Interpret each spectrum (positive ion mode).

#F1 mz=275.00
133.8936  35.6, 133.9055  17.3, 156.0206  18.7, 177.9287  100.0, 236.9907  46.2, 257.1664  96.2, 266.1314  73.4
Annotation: Likely inorganic or metal-containing ion. This scan alone may not settle the call. Confidence 0.78. Eluted at 14.3 min.

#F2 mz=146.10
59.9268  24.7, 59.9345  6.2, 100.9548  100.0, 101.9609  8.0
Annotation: Likely inorganic or metal-containing ion. This scan alone may not settle the call. Confidence 0.78. Eluted at 14.3 min.

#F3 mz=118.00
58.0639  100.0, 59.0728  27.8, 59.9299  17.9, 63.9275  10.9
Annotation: Likely inorganic or metal-containing ion. This scan alone may not settle the call. Confidence 0.77. Eluted at 14.4 min.

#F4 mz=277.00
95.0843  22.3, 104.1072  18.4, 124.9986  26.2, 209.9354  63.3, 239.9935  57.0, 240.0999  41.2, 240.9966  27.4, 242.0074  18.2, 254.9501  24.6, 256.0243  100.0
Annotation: Unassigned. Eluted at 14.4 min.

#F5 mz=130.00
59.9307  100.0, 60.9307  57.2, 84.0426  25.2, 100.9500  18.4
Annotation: Likely inorganic or metal-containing ion. This scan alone may not settle the call. Confidence 0.78. Eluted at 14.4 min.

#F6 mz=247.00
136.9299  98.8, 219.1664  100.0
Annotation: Likely inorganic or metal-containing ion. This scan alone may not settle the call. Confidence 0.78. Eluted at 14.4 min.

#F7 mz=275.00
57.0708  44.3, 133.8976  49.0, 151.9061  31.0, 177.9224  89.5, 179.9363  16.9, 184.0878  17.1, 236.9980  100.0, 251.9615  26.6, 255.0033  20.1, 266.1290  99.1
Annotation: Likely inorganic or metal-containing ion. This scan alone may not settle the call. Confidence 0.78. Eluted at 14.4 min.

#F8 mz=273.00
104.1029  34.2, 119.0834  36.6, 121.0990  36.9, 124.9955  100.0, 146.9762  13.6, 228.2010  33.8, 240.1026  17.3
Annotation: Likely inorganic or metal-containing ion. This scan alone may not settle the call. Confidence 0.78. Eluted at 14.4 min.

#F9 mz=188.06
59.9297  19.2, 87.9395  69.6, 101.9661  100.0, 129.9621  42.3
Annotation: Likely inorganic or metal-containing ion. This scan alone may not settle the call. Confidence 0.78. Eluted at 14.4 min.

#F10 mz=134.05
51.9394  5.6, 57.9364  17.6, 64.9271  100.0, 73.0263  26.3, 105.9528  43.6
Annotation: Likely inorganic or metal-containing ion. This scan alone may not settle the call. Confidence 0.78. Eluted at 14.4 min.

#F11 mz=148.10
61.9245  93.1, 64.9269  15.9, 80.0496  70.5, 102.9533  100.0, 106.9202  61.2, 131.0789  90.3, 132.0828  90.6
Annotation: Likely inorganic or metal-containing ion. This scan alone may not settle the call. Confidence 0.78. Eluted at 14.4 min.

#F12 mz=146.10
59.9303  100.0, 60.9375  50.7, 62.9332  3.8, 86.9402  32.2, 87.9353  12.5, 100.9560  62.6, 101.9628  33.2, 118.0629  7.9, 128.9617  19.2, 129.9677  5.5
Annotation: Likely inorganic or metal-containing ion. Confidence 0.80. Eluted at 14.4 min.

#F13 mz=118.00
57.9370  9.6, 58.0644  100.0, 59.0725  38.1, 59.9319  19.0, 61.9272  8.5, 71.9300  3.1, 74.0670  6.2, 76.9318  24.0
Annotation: Likely inorganic or metal-containing ion. This scan alone may not settle the call. Confidence 0.78. Eluted at 14.4 min.

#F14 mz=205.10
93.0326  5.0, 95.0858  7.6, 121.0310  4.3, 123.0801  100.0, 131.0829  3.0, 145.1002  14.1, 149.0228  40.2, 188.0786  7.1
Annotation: By mass alone: 95.0858 C7H11+. Eluted at 14.4 min.

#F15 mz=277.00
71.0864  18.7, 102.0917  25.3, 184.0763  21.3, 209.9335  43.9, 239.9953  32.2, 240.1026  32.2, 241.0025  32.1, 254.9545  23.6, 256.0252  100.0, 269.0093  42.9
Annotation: No annotation. Eluted at 14.4 min.

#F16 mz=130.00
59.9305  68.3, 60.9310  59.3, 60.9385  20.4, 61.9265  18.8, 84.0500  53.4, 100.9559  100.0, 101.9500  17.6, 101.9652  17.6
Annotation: Likely inorganic or metal-containing ion. Confidence 0.80. Eluted at 14.4 min.

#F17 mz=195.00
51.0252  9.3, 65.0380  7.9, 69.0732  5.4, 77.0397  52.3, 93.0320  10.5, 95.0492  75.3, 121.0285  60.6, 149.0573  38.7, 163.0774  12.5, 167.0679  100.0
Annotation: No confident match or formula. Eluted at 14.4 min.

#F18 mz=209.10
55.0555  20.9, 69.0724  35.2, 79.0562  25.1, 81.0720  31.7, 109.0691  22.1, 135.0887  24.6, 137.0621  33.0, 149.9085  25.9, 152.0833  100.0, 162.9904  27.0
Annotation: No annotation. Eluted at 14.4 min.

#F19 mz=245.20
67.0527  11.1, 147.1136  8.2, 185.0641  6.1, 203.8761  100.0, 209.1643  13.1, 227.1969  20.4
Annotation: Likely inorganic or metal-containing ion. This scan alone may not settle the call. Confidence 0.78. Eluted at 14.4 min.

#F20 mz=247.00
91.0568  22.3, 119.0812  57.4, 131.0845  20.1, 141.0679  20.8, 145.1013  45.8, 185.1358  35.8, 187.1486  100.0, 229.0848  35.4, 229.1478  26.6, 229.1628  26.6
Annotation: Likely inorganic or metal-containing ion. This scan alone may not settle the call. Confidence 0.78. Eluted at 14.4 min.

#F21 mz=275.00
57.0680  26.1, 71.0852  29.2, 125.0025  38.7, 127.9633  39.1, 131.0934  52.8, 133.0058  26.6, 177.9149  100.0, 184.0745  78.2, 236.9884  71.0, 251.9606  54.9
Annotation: Likely inorganic or metal-containing ion. This scan alone may not settle the call. Confidence 0.78. Eluted at 14.4 min.

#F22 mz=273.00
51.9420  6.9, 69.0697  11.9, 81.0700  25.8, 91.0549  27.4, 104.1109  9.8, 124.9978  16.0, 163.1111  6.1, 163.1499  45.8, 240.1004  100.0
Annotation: Likely inorganic or metal-containing ion. This scan alone may not settle the call. Confidence 0.78. Eluted at 14.4 min.

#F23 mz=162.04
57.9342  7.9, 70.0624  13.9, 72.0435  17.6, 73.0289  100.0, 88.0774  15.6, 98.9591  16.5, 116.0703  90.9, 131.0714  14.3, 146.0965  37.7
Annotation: Unknown. Eluted at 14.4 min.

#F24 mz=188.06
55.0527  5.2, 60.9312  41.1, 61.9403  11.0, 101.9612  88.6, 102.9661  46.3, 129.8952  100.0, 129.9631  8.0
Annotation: Likely inorganic or metal-containing ion. Confidence 0.80. Eluted at 14.4 min.

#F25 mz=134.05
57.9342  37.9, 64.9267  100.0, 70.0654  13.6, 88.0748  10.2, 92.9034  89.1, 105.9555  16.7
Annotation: Likely inorganic or metal-containing ion. Confidence 0.80. Eluted at 14.4 min.

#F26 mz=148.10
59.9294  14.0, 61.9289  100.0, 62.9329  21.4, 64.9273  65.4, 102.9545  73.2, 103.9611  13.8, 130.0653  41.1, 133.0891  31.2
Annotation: Likely inorganic or metal-containing ion. Confidence 0.80. Eluted at 14.4 min.

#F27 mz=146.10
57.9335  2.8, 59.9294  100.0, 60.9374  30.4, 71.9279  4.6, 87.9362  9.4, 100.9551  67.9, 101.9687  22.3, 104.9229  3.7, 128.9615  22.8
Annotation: Likely inorganic or metal-containing ion. Confidence 0.80. Eluted at 14.4 min.

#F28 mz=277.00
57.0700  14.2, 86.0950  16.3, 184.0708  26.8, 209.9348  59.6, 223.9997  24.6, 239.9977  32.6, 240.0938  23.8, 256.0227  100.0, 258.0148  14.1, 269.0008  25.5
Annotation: By mass alone: 57.0700 C4H9+. Eluted at 14.4 min.

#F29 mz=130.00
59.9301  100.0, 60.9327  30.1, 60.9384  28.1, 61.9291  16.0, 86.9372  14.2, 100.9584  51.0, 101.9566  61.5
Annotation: Likely inorganic or metal-containing ion. Confidence 0.80. Eluted at 14.4 min.

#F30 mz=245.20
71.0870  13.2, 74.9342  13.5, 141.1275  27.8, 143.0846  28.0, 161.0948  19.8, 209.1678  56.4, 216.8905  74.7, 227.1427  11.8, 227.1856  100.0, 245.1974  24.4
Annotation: Likely inorganic or metal-containing ion. This scan alone may not settle the call. Confidence 0.78. Eluted at 14.5 min.

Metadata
Organism: Mus musculus
MS platform: ABI Sciex 5600 TripleTOF
Study design: Mouse serum tryptophan metabolites were measured to test whether their levels depend on AHR and CYP1A1 expression. Serum from wild type, Ahr heterozygous and Ahr knockout mice on chow was compared, and wild type mice with or without PCB126 exposure were also compared.
Sample: genotype: Ahr knockout (Ahr-/-); material: serum; treatment: none (chow diet); chromatography: Reversed phase; ACQUITY UPLC BEH C18 (100 x 2.1mm,1.7um)
Dataset: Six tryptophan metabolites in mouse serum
